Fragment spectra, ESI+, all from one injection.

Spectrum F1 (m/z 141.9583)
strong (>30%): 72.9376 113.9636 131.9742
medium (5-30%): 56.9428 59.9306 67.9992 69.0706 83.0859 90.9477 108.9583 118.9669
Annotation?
Reads as inorganic or metal-containing ion. Confidence 0.80. Eluted at 13.9 min. CE 30.

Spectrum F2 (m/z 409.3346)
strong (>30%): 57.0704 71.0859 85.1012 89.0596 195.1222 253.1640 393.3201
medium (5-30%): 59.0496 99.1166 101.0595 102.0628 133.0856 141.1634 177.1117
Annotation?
Ion C21H46NO6+, likely [M+NH4]+ of C21H42O6; structure open. The selected precursor is its M+1 isotope peak. Confidence 0.70. Eluted at 14.0 min. CE 30.

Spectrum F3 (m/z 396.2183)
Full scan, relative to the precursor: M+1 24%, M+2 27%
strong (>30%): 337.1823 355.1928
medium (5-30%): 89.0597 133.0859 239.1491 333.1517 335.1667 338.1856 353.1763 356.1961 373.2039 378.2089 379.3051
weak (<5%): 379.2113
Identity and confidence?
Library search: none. Ranked ion formulas (unconfirmed): C21H34NO4S+ (69% of fragment height). Losses from the precursor: H2O to 378.2089. Fragments with one fitting formula: 133.0859 C6H13O3+, 89.0597 C4H9O2+. Eluted at 13.9 min. CE 30.

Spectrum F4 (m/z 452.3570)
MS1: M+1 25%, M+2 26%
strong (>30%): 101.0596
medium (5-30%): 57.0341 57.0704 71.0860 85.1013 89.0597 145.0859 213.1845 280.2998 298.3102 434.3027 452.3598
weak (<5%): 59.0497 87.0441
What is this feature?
Best ion formula, uncertain: C23H50NO7+. The call may need more than this one scan. Confidence 0.54. Eluted at 13.9 min. CE 30.
Structure candidates for C23H46O7 [M+NH4]+, most likely first: CCCCCCCCCCCC(=O)OCCOCCOCCOCCOCCOC: 32%; something else: 68%
Peaks: 57.0341 C3H5O+; 57.0704 C4H9+; 71.0860 C5H11+; 85.1013 C6H13+; 87.0441 C4H7O2+; 89.0597 C4H9O2+; 101.0596 C5H9O2+; 145.0859 C7H13O3+; 213.1845 C13H25O2+; 298.3102 C19H40NO+ (loss of C4H10O6); 452.3598 C23H50NO7+ precursor

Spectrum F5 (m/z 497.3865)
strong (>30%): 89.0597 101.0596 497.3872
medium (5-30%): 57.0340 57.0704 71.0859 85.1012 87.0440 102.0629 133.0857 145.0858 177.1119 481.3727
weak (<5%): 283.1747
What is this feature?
Ion C25H54NO8+, likely [M+NH4]+ of C25H50O8; structure open. The selected precursor is its M+1 isotope peak. Confidence 0.75. Eluted at 13.9 min. CE 30.

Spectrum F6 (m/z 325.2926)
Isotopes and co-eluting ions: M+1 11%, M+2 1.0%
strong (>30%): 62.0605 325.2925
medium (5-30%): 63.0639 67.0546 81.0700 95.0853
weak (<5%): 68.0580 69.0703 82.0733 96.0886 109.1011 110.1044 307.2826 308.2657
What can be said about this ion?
Tentatively the lipid Cer 20:1;O2 (C20H39NO3, [M+H-H2O]+). The selected precursor is its M+1 isotope peak. Confidence 0.62. Eluted at 14.0 min. CE 30.

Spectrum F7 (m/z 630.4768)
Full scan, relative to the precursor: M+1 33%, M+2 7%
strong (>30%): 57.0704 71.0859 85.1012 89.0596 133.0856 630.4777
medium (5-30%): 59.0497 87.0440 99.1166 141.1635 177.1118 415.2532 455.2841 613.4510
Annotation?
Tentatively CCCCCCCCCCCOCCOCCOCCOCCOCCOCCOCCOCCOCCOCCO or a related isomer (C31H64O11, [M+NH4]+). Confidence 0.58. Eluted at 13.9 min. CE 30.
Structure candidates for C31H64O11 [M+NH4]+, most likely first: CCCCCCCCCCCOCCOCCOCCOCCOCCOCCOCCOCCOCCOCCO: 58%; something else: 42%
Peaks: 57.0704 C4H9+; 59.0497 C3H7O+; 71.0859 C5H11+; 85.1012 C6H13+; 87.0440 C4H7O2+; 89.0596 C4H9O2+; 99.1166 C7H15+; 133.0856 C6H13O3+; 141.1635 C10H21+; 177.1118 C8H17O4+; 415.2532 C18H39O10+; 613.4510 C31H65O11+ (loss of NH3); 630.4777 C31H68NO11+ precursor

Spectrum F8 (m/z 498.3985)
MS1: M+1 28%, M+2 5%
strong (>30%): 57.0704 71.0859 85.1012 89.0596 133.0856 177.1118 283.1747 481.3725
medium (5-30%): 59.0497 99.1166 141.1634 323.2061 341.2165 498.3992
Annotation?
Tentatively CCCCCCCCCCCOCCOCCOCCOCCOCCOCCOCCO or a related isomer (C25H52O8, [M+NH4]+). Confidence 0.52. Eluted at 14.0 min. CE 30.
Structure candidates for C25H52O8 [M+NH4]+, most likely first: CCCCCCCCCCOCC(C)OCCOCCOCCOCCOCCOCCO: 30%; CCCCCCCCCCCOCCOCCOCCOCCOCCOCCOCCO: 12%; something else: 58%
Peaks: 57.0704 C4H9+; 59.0497 C3H7O+; 71.0859 C5H11+; 85.1012 C6H13+; 89.0596 C4H9O2+; 99.1166 C7H15+; 133.0856 C6H13O3+; 141.1634 C10H21+; 177.1118 C8H17O4+; 283.1747 C12H27O7+; 341.2165 C15H33O8+ (loss of C10H23N); 481.3725 C25H53O8+ (loss of NH3); 498.3992 C25H56NO8+ precursor

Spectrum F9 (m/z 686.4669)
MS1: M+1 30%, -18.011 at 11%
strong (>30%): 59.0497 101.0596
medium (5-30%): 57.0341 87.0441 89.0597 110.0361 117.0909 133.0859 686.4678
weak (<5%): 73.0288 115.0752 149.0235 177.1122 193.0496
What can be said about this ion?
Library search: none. Ranked ion formulas (unconfirmed): C33H68NO13+ (97% of fragment height). The first would be C33H64O13 as [M+NH4]+. Under C33H68NO13+: assigned ions: 193.0496 C10H9O4+, 133.0859 C6H13O3+, 117.0909 C6H13O2+, 115.0752 C6H11O2+, 101.0596 C5H9O2+, 89.0597 C4H9O2+, 87.0441 C4H7O2+, 59.0497 C3H7O+, 57.0341 C3H5O+. Eluted at 14.0 min. CE 30.

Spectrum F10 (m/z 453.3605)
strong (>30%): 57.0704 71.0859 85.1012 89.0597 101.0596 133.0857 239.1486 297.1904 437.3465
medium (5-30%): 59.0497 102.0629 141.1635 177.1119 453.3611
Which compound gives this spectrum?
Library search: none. Formula: undetermined. Fragments with one fitting formula: 141.1635 C10H21+, 133.0857 C6H13O3+, 101.0596 C5H9O2+, 89.0597 C4H9O2+, 85.1012 C6H13+, 71.0859 C5H11+, 59.0497 C3H7O+, 57.0704 C4H9+. Often a marker: 133.0857 (polyethylene glycol unit), 89.0597 (polyethylene glycol unit); isomers are possible. Eluted at 14.0 min. CE 30.

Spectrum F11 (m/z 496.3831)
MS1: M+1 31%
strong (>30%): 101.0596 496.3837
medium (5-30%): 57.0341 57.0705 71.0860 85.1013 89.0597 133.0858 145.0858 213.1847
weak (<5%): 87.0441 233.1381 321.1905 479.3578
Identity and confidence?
Ion C25H54NO8+, likely [M+NH4]+ of C25H50O8; structure open. Confidence 0.82. Eluted at 13.9 min. CE 30.
Structure candidates for C25H50O8 [M+NH4]+, most likely first: CCCCCCCCCCOCCOCCOCCOCCOCCOCCOCC(C)=O: 27%; CCCCCCCCCCOCCOCCOCCOCCOCCOCCC(=O)OCC: 4%; something else: 69%
Peaks: 57.0341 C3H5O+; 57.0705 C4H9+; 71.0860 C5H11+; 85.1013 C6H13+; 89.0597 C4H9O2+; 101.0596 C5H9O2+; 133.0858 C6H13O3+; 145.0858 C7H13O3+; 213.1847 C13H25O2+; 233.1381 C11H21O5+; 496.3837 C25H54NO8+ precursor

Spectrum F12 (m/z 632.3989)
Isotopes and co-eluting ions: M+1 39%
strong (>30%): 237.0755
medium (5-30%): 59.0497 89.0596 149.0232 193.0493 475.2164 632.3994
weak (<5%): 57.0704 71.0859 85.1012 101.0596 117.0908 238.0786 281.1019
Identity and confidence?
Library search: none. Formula: undetermined. Fragments with one fitting formula: 89.0596 C4H9O2+, 59.0497 C3H7O+. Eluted at 14.0 min. CE 30.

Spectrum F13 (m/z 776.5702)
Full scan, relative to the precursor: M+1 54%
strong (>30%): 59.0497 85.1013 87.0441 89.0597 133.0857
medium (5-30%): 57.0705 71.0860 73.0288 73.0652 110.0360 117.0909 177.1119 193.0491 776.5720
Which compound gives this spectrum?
Ion C38H82NO14+, likely [M+NH4]+ of C38H78O14; structure open. Likely class: Organooxygen compounds. A better scan would help confirm this. Confidence 0.85. Eluted at 13.9 min. CE 30.
Structure candidates for C38H78O14 [M+NH4]+, most likely first: CCCCCCCCCCCCOCCOCCOCCOCCOCCOCCOCCOCCOCCOCCOCCOCCOCCO: 38%; something else: 62%
Peaks: 57.0705 C4H9+; 59.0497 C3H7O+; 71.0860 C5H11+; 73.0288 C3H5O2+; 73.0652 C4H9O+; 85.1013 C6H13+; 87.0441 C4H7O2+; 89.0597 C4H9O2+; 110.0360 C6H6O2+•; 117.0909 C6H13O2+; 133.0857 C6H13O3+; 177.1119 C8H17O4+; 193.0491 C10H9O4+; 776.5720 C38H82NO14+ precursor

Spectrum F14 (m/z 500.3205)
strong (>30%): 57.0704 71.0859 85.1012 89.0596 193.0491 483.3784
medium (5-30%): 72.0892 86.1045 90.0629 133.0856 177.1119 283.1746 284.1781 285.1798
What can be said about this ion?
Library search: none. Formula: undetermined. Fragments with one fitting formula: 133.0856 C6H13O3+, 89.0596 C4H9O2+, 85.1012 C6H13+, 71.0859 C5H11+, 57.0704 C4H9+. Often a marker: 133.0856 (polyethylene glycol unit), 89.0596 (polyethylene glycol unit); isomers are possible. The spectrum may be mixed. Eluted at 14.0 min. CE 30.

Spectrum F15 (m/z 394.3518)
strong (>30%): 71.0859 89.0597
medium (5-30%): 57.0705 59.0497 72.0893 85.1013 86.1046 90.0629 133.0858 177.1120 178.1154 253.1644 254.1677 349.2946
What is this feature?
Best ion formula, uncertain: C21H48NO5+. Confidence 0.61. The spectrum may be mixed. Eluted at 13.9 min. CE 30.
Structure candidates for C21H44O5 [M+NH4]+, most likely first: 2-[2-[2-(2-tridecoxyethoxy)ethoxy]ethoxy]ethanol, CCCCCCCCCCCCCOCCOCCOCCOCCO: 39%; 1-[2-[2-[2-(2-propoxyethoxy)ethoxy]ethoxy]ethoxy]decane, CCCCCCCCCCOCCOCCOCCOCCOCCC: 7%; something else: 54%
Peaks: 57.0705 C4H9+; 59.0497 C3H7O+; 71.0859 C5H11+; 85.1013 C6H13+; 349.2946 C19H41O5+ (loss of C2H7N)

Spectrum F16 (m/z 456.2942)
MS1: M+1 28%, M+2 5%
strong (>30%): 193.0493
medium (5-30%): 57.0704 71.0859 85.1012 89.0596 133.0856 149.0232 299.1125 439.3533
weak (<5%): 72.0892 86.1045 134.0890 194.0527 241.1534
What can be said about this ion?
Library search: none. Formula: undetermined. Fragments with one fitting formula: 133.0856 C6H13O3+, 89.0596 C4H9O2+, 85.1012 C6H13+, 71.0859 C5H11+, 57.0704 C4H9+. Eluted at 14.0 min. CE 30.

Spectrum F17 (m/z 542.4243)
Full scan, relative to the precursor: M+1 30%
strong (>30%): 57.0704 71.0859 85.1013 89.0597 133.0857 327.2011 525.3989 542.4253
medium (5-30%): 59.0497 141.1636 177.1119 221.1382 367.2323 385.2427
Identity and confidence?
Tentatively CCCCCCCCCCOCC(C)OCCOCCOCCOCCOCCOCCOCCO or a related isomer (C27H56O9, [M+NH4]+). Confidence 0.52. Eluted at 13.9 min. CE 30.
Structure candidates for C27H56O9 [M+NH4]+, most likely first: CCCCCCCCCCOCC(C)OCCOCCOCCOCCOCCOCCOCCO: 39%; CCCCCCCCCCOCCCOCCOCCOCCOCCOCCOCCOCCO (in silico): 4%; CCCCCCCCCCCOCCOCCOCCOCCOCCOCCOCCOCCO: 3%; something else: 54%
Peaks: 57.0704 C4H9+; 59.0497 C3H7O+; 71.0859 C5H11+; 85.1013 C6H13+; 89.0597 C4H9O2+; 133.0857 C6H13O3+; 141.1636 C10H21+; 177.1119 C8H17O4+; 221.1382 C10H21O5+; 327.2011 C14H31O8+; 385.2427 C17H37O9+ (loss of C10H23N); 525.3989 C27H57O9+ (loss of NH3); 542.4253 C27H60NO9+ precursor

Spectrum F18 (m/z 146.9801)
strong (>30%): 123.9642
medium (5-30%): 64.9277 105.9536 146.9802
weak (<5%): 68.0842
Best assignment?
Likely magnesium adduct ion: MgC2H4N2O2Cl+. Confidence 0.69. Eluted at 14.0 min. CE 30.

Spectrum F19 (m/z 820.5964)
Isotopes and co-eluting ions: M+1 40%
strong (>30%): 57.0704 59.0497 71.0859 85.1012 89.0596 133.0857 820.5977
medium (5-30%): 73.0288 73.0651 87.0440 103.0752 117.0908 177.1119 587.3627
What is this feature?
Ion C40H86NO15+, likely [M+NH4]+ of C40H82O15; structure open. Confidence 0.85. Eluted at 14.0 min. CE 30.
Structure candidates for C40H82O15 [M+NH4]+, most likely first: CCCCCCCCCCCCOCCOCCOCCOCCOCCOCCOCCOCCOCCOCCOCCOCCOCCOCCO: 30%; something else: 70%
Peaks: 57.0704 C4H9+; 59.0497 C3H7O+; 71.0859 C5H11+; 73.0288 C3H5O2+; 73.0651 C4H9O+; 85.1012 C6H13+; 87.0440 C4H7O2+; 89.0596 C4H9O2+; 103.0752 C5H11O2+; 117.0908 C6H13O2+; 133.0857 C6H13O3+; 177.1119 C8H17O4+; 820.5977 C40H86NO15+ precursor

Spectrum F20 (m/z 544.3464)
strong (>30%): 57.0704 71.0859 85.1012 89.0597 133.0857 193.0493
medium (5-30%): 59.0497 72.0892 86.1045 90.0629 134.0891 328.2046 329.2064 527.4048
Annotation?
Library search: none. Formula: undetermined. Fragments with one fitting formula: 133.0857 C6H13O3+, 89.0597 C4H9O2+, 85.1012 C6H13+, 71.0859 C5H11+, 59.0497 C3H7O+, 57.0704 C4H9+. Often a marker: 133.0857 (polyethylene glycol unit), 89.0597 (polyethylene glycol unit); isomers are possible. The spectrum may be mixed. Eluted at 13.9 min. CE 30.

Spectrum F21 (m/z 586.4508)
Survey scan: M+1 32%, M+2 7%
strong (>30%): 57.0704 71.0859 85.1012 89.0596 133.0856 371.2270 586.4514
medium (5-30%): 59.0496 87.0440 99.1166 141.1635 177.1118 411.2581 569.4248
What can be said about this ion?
Tentatively CCCCCCCCCCCOCCOCCOCCOCCOCCOCCOCCOCCOCCO or a related isomer (C29H60O10, [M+NH4]+). Confidence 0.60. Eluted at 13.9 min. CE 30.
Structure candidates for C29H60O10 [M+NH4]+, most likely first: CCCCCCCCCCCOCCOCCOCCOCCOCCOCCOCCOCCOCCO: 60%; something else: 40%
Peaks: 57.0704 C4H9+; 59.0496 C3H7O+; 71.0859 C5H11+; 85.1012 C6H13+; 87.0440 C4H7O2+; 89.0596 C4H9O2+; 99.1166 C7H15+; 133.0856 C6H13O3+; 141.1635 C10H21+; 177.1118 C8H17O4+; 371.2270 C16H35O9+; 569.4248 C29H61O10+ (loss of NH3); 586.4514 C29H64NO10+ precursor

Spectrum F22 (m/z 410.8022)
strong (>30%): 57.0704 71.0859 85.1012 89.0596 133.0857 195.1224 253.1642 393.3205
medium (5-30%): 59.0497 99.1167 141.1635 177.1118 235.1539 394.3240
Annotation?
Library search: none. Formula: undetermined. Fragments with one fitting formula: 141.1635 C10H21+, 133.0857 C6H13O3+, 99.1167 C7H15+, 89.0596 C4H9O2+, 85.1012 C6H13+, 71.0859 C5H11+, 59.0497 C3H7O+, 57.0704 C4H9+. Often a marker: 133.0857 (polyethylene glycol unit), 89.0596 (polyethylene glycol unit); isomers are possible. The spectrum may be mixed. Eluted at 14.0 min. CE 30.

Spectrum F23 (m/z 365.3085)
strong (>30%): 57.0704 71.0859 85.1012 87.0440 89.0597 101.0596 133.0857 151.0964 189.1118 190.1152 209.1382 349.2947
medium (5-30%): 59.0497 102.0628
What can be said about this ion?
Ion C19H42NO5+, likely [M+NH4]+ of C19H38O5; structure open. The selected precursor is its M+1 isotope peak. Confidence 0.89. Eluted at 14.0 min. CE 30.

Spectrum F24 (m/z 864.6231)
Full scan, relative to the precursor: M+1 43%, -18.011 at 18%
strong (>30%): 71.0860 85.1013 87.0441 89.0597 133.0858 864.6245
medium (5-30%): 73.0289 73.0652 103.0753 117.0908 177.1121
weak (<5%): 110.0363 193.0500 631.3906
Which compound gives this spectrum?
Ion C42H90NO16+, likely [M+NH4]+ of C42H86O16; structure open. Likely class: Organooxygen compounds. Confidence 0.89. Eluted at 14.0 min. CE 30.
Structure candidates for C42H86O16 [M+NH4]+, most likely first: CCCCCCCCCCCCOCCOCCOCCOCCOCCOCCOCCOCCOCCOCCOCCOCCOCCOCCOCCO: 30%; something else: 70%
Peaks: 71.0860 C5H11+; 73.0289 C3H5O2+; 73.0652 C4H9O+; 85.1013 C6H13+; 87.0441 C4H7O2+; 89.0597 C4H9O2+; 103.0753 C5H11O2+; 117.0908 C6H13O2+; 133.0858 C6H13O3+; 177.1121 C8H17O4+; 193.0500 C10H9O4+; 864.6245 C42H90NO16+ precursor

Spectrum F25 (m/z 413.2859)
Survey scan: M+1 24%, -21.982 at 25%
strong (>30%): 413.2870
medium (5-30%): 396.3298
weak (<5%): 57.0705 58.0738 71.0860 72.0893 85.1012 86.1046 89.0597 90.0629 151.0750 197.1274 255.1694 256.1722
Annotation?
Best ion formula, uncertain: C21H42NaO6+. This ion alone may not settle the call. Eluted at 14.0 min. CE 30.

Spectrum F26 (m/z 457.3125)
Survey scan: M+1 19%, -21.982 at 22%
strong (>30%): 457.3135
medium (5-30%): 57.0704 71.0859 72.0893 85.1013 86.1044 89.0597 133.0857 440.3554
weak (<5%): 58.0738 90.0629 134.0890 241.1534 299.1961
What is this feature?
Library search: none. Formula: undetermined. Fragments with one fitting formula: 133.0857 C6H13O3+, 89.0597 C4H9O2+, 85.1013 C6H13+, 71.0859 C5H11+, 57.0704 C4H9+. Often a marker: 133.0857 (polyethylene glycol unit), 89.0597 (polyethylene glycol unit); isomers are possible. Eluted at 14.0 min. CE 30.

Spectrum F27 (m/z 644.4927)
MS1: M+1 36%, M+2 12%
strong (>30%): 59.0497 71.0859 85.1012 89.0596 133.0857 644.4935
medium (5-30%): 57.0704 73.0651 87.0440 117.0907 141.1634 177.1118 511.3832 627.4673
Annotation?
Tentatively CCCCCCCCCCCCOCCOCCOCCOCCOCCOCCOCCOCCOCCOCCO or a related isomer (C32H66O11, [M+NH4]+). Confidence 0.51. Eluted at 14.0 min. CE 30.
Structure candidates for C32H66O11 [M+NH4]+, most likely first: CCCCCCCCCCCCOCCOCCOCCOCCOCCOCCOCCOCCOCCOCCO: 51%; something else: 49%
Peaks: 57.0704 C4H9+; 59.0497 C3H7O+; 71.0859 C5H11+; 73.0651 C4H9O+; 85.1012 C6H13+; 87.0440 C4H7O2+; 89.0596 C4H9O2+; 117.0907 C6H13O2+; 133.0857 C6H13O3+; 141.1634 C10H21+; 177.1118 C8H17O4+; 511.3832 C26H55O9+ (loss of C6H15NO2); 627.4673 C32H67O11+ (loss of NH3); 644.4935 C32H70NO11+ precursor

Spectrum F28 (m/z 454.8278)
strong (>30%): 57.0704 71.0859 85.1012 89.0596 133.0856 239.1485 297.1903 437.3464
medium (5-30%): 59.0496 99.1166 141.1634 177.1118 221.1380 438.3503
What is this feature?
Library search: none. Formula: undetermined. Fragments with one fitting formula: 141.1634 C10H21+, 133.0856 C6H13O3+, 99.1166 C7H15+, 89.0596 C4H9O2+, 85.1012 C6H13+, 71.0859 C5H11+, 59.0496 C3H7O+, 57.0704 C4H9+. Often a marker: 133.0856 (polyethylene glycol unit), 89.0596 (polyethylene glycol unit); isomers are possible. The spectrum may be mixed. Eluted at 14.0 min. CE 30.

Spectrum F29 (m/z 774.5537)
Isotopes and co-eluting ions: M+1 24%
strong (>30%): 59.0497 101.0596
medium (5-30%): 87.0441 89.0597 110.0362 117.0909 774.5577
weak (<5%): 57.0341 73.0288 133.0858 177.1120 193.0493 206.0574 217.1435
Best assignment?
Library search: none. Formula: undetermined. Fragments with one fitting formula: 117.0909 C6H13O2+, 101.0596 C5H9O2+, 89.0597 C4H9O2+, 87.0441 C4H7O2+, 59.0497 C3H7O+. Eluted at 14.0 min. CE 30.

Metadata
Acquired on: Thermo Scientific Q Exactive Plus
